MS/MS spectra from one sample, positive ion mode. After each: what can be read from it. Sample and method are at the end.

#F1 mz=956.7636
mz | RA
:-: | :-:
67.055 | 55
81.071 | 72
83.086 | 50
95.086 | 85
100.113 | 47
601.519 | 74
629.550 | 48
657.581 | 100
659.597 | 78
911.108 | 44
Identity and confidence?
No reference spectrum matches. No formula scored well. Fragments with one fitting formula: 100.113 C6H14N+, 95.086 C7H11+, 83.086 C6H11+, 81.071 C6H9+, 67.055 C5H7+. Energy setting: 25.

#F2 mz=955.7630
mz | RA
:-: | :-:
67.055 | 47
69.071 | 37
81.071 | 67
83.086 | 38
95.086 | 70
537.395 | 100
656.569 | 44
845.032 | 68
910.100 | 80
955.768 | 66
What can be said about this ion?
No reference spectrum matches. No formula scored well. Fragments with one fitting formula: 95.086 C7H11+, 83.086 C6H11+, 81.071 C6H9+, 69.071 C5H9+, 67.055 C5H7+. Energy setting: 25.

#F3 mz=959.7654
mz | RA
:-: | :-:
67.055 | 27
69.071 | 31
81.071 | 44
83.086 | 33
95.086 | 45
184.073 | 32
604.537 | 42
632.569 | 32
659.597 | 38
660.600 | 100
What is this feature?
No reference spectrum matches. No formula scored well. Fragments with one fitting formula: 95.086 C7H11+, 83.086 C6H11+, 81.071 C6H9+, 69.071 C5H9+, 67.055 C5H7+. Energy setting: 25.

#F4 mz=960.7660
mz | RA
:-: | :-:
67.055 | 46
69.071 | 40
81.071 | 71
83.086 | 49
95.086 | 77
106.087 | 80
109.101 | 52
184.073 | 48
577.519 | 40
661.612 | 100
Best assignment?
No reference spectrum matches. No formula scored well. Fragments with one fitting formula: 109.101 C8H13+, 106.087 C4H12NO2+, 95.086 C7H11+, 83.086 C6H11+, 81.071 C6H9+, 69.071 C5H9+, 67.055 C5H7+. Energy setting: 25.

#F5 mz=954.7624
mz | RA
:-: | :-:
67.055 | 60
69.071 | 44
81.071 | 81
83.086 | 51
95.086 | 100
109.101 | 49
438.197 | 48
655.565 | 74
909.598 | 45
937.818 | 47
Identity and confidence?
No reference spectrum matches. No formula scored well. Fragments with one fitting formula: 109.101 C8H13+, 95.086 C7H11+, 83.086 C6H11+, 81.071 C6H9+, 69.071 C5H9+, 67.055 C5H7+. Energy setting: 25.

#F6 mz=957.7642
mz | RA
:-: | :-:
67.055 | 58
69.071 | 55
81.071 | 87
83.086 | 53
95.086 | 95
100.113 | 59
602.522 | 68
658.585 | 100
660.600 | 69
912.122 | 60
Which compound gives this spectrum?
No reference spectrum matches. No formula scored well. Fragments with one fitting formula: 100.113 C6H14N+, 95.086 C7H11+, 83.086 C6H11+, 81.071 C6H9+, 69.071 C5H9+, 67.055 C5H7+. Energy setting: 25.

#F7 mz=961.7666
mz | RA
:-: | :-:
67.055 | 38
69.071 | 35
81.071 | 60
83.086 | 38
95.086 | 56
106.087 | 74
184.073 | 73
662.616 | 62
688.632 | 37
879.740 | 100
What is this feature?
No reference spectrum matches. No formula scored well. Fragments with one fitting formula: 106.087 C4H12NO2+, 95.086 C7H11+, 83.086 C6H11+, 81.071 C6H9+, 69.071 C5H9+, 67.055 C5H7+. Energy setting: 25.

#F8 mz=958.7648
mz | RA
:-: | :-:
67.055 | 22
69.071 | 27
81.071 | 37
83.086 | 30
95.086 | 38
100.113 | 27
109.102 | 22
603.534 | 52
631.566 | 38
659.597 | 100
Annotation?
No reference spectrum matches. No formula scored well. Fragments with one fitting formula: 109.102 C8H13+, 100.113 C6H14N+, 95.086 C7H11+, 83.086 C6H11+, 81.071 C6H9+, 69.071 C5H9+, 67.055 C5H7+. Energy setting: 25.

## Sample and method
Sample origin: Mus musculus
Acquired on: Thermo Q Exactive Plus Orbitrap
Material: liver
Treatment: vehicle (PBS)
Time: 12 weeks
Sample: sample source: Liver; condition: PBS; chromatography: None (Direct infusion)
Dataset: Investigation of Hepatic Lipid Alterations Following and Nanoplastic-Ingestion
